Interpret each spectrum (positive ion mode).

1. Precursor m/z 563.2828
401.1938 <100%> <C21H30NaO6+>
299.1257 <47%>
125.0202 <39%> <C4H6NaO3+>
125.0568 <31%> <C5H10NaO2+>
249.0902 <13%> <C17H13O2+>
281.1129 <6%> <C16H18NaO3+>
157.1011 <4%> <C12H13+>
461.2146 <4%>
179.0841 <4%> <C14H11+>
402.1979 <4%>
259.1321 <3%>
503.2625 <2%>
142.0759 <2%>
125.0922 <2%>
563.2813 <2%> <C28H44NaO10+ (precursor)>
401.2872 <2%>
299.3639 <2%>
231.0991 <2%>
281.1461 <1%>
487.2081 <1%>
401.4810 <1%>
125.1124 <1%>
299.2130 <1%>
197.0936 <1%>
300.1308 <1%>
125.1231 <1%>
83.0491 <1%>
What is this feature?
Tentative composition C28H44NaO10+. RT 3.3 min.

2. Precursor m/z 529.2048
193.0828 <100%> <C9H14NaO3+>
83.0487 <55%> <C5H7O+ (piece *C(=O)C(C)=CC)>
429.1521 <29%>
291.1244 <17%>
55.0544 <13%> <C4H7+ (piece *C(C)=CC)>
529.2006 <8%> <C26H34NaO10+ (precursor)>
239.0877 <7%> <C10H16NaO5+>
193.1535 <3%>
215.0681 <2%>
79.0533 <2%>
292.1262 <2%>
161.0544 <2%>
465.1621 <2%>
199.0966 <2%>
313.1041 <1%>
83.0927 <1%>
193.1721 <1%>
Identity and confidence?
Likely Neohelmanthicin A, CC=C(C)C(=O)OC(c1cc(OC)c2c(c1)OCO2)C(C)OC(=O)C(C)(O)C(C)OC(=O)C(C)=CC (C26H34O10, [M+Na]+). Likely class: Benzodioxoles. RT 3.2 min.
Possible structures for C26H34O10 [M+Na]+ (probability): Neohelmanthicin A, CC=C(C)C(=O)OC(c1cc(OC)c2c(c1)OCO2)C(C)OC(=O)C(C)(O)C(C)OC(=O)C(C)=CC 0.73 | CC=C(C)C(=O)OC(c1cc(OC)c2c(c1)OCO2)C(C)OC(=O)C(C)(OC(=O)C(C)=CC)C(C)O 0.03 | something else 0.24

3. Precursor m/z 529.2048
193.0834 <100%> <C9H14NaO3+>
83.0488 <61%> <C5H7O+ (piece *C(=O)C(C)=CC)>
429.1511 <30%>
291.1217 <19%> <C16H19O5+ (piece *C(C)C(OC(=O)C(C)=CC)c1cc(OC)c2c(c1)OCO2)>
529.2052 <11%> <C26H34NaO10+ (precursor)>
55.0532 <9%> <C4H7+ (piece *C(C)=CC)>
239.0887 <6%> <C10H16NaO5+>
193.1541 <3%>
199.0961 <2%>
194.0873 <2%>
83.0944 <2%>
291.1904 <1%>
193.1714 <1%>
263.0882 <1%>
Which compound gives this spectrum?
Likely Neohelmanthicin A, CC=C(C)C(=O)OC(c1cc(OC)c2c(c1)OCO2)C(C)OC(=O)C(C)(O)C(C)OC(=O)C(C)=CC (C26H34O10, [M+Na]+). Likely class: Benzodioxoles. RT 3.3 min.
Possible structures for C26H34O10 [M+Na]+ (probability): Neohelmanthicin A, CC=C(C)C(=O)OC(c1cc(OC)c2c(c1)OCO2)C(C)OC(=O)C(C)(O)C(C)OC(=O)C(C)=CC 0.73 | CC=C(C)C(=O)OC(c1cc(OC)c2c(c1)OCO2)C(C)OC(=O)C(C)(OC(=O)C(C)=CC)C(C)O 0.03 | something else 0.24

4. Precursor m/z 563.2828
401.1937 <100%> <C21H30NaO6+>
563.2833 <99%> <C28H44NaO10+ (precursor)>
503.2600 <21%> <C26H40NaO8+ loss of C2H4O2>
461.2148 <15%>
299.1262 <12%>
125.0205 <9%> <C4H6NaO3+>
402.1966 <7%>
249.0886 <7%>
125.0567 <5%> <C5H10NaO2+>
281.1162 <3%>
401.2917 <3%>
179.0839 <1%>
Best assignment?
Tentative composition C28H44NaO10+. RT 3.2 min.

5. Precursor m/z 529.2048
529.2047 <100%> <C26H34NaO10+ (precursor)>
193.0831 <30%> <C9H14NaO3+>
291.1227 <13%> <C16H19O5+ (piece *C(C)C(OC(=O)C(C)=CC)c1cc(OC)c2c(c1)OCO2)>
429.1508 <10%>
83.0482 <8%> <C5H7O+ (piece *C(=O)C(C)=CC)>
430.1525 <2%>
55.0536 <1%> <C4H7+ (piece *C(C)=CC)>
123.0398 <1%>
249.0875 <1%>
193.1347 <1%>
525.8828 <1%>
239.0856 <1%>
339.1573 <1%>
367.1473 <1%>
313.1040 <1%>
279.1377 <1%>
332.1605 <1%>
What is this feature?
Likely Neohelmanthicin A, CC=C(C)C(=O)OC(c1cc(OC)c2c(c1)OCO2)C(C)OC(=O)C(C)(O)C(C)OC(=O)C(C)=CC (C26H34O10, [M+Na]+). Likely class: Benzodioxoles. RT 3.2 min.
Possible structures for C26H34O10 [M+Na]+ (probability): Neohelmanthicin A, CC=C(C)C(=O)OC(c1cc(OC)c2c(c1)OCO2)C(C)OC(=O)C(C)(O)C(C)OC(=O)C(C)=CC 0.72 | CC=C(C)C(=O)OC(c1cc(OC)c2c(c1)OCO2)C(C)OC(=O)C(C)(OC(=O)C(C)=CC)C(C)O 0.03 | something else 0.25

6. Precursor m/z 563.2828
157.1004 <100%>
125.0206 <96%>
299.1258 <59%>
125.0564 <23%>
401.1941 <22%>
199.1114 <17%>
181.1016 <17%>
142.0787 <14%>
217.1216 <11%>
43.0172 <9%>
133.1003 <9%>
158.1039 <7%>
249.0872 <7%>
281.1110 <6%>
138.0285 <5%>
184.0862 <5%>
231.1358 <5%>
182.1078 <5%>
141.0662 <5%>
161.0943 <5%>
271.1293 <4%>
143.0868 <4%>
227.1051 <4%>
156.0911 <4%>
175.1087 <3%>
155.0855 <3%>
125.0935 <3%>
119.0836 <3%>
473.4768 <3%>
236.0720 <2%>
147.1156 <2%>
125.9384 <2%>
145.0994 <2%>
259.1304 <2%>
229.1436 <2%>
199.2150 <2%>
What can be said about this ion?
Small ions: 157.1004 C12H13+, 138.0285 C5H4N3O2+, 133.1003 C10H13+, 43.0172 C2H3O+. No confident formula. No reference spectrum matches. RT 3.3 min.

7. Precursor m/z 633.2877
189.0915 <100%> <C12H13O2+>
231.1001 <54%>
197.0981 <46%>
225.0908 <42%> <C15H13O2+>
509.1927 <31%>
281.1168 <29%> <C18H17O3+>
127.0549 <28%> <C10H7+>
195.0794 <28%> <C14H11O+>
255.0963 <26%>
290.9329 <26%>
336.1688 <21%>
145.0646 <21%> <C10H9O+>
57.0681 <21%>
171.0789 <20%> <C12H11O+>
189.1250 <18%> <C11H18NaO+>
199.0721 <18%> <C11H12NaO2+>
147.0767 <17%> <C8H12NaO+>
341.1349 <17%>
381.2077 <17%> <C24H29O4+>
197.1334 <16%> <C15H17+>
441.1924 <13%>
545.3524 <13%>
215.1063 <13%> <C14H15O2+>
269.1134 <13%> <C15H18NaO3+>
542.2392 <13%>
387.1404 <13%>
248.9998 <12%> <C9H6NaO7+>
283.1168 <12%> <C14H19O6+>
183.1151 <11%>
282.1240 <11%> <C18H18O3+•>
499.6970 <11%>
308.1754 <10%>
237.0865 <10%> <C14H14NaO2+>
233.1118 <10%>
85.0287 <9%> <C4H5O2+>
313.1384 <9%> <C17H22NaO4+>
Which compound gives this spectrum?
Ion C31H46NaO12+, likely [M+Na]+ of C31H46O12; structure open. Likely class: Carboxylic acids and derivatives. This scan alone may not settle the call. RT 3.2 min.

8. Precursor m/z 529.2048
529.2043 <100%> <C26H34NaO10+ (precursor)>
193.0832 <28%> <C9H14NaO3+>
291.1214 <12%>
429.1516 <12%>
83.0486 <10%> <C5H7O+ (piece *C(=O)C(C)=CC)>
239.0895 <2%>
385.1574 <1%>
55.0539 <1%>
193.1507 <1%>
339.1515 <1%>
249.0876 <1%>
What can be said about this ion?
Likely Neohelmanthicin A, CC=C(C)C(=O)OC(c1cc(OC)c2c(c1)OCO2)C(C)OC(=O)C(C)(O)C(C)OC(=O)C(C)=CC (C26H34O10, [M+Na]+). Likely class: Benzodioxoles. RT 3.3 min.
Possible structures for C26H34O10 [M+Na]+ (probability): Neohelmanthicin A, CC=C(C)C(=O)OC(c1cc(OC)c2c(c1)OCO2)C(C)OC(=O)C(C)(O)C(C)OC(=O)C(C)=CC 0.72 | CC=C(C)C(=O)OC(c1cc(OC)c2c(c1)OCO2)C(C)OC(=O)C(C)(OC(=O)C(C)=CC)C(C)O 0.03 | something else 0.25

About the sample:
Species: Thapsia garganica
Preparation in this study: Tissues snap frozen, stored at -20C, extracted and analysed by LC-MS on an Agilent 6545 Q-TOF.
Study: Thapsia Chemical Defense
Keywords: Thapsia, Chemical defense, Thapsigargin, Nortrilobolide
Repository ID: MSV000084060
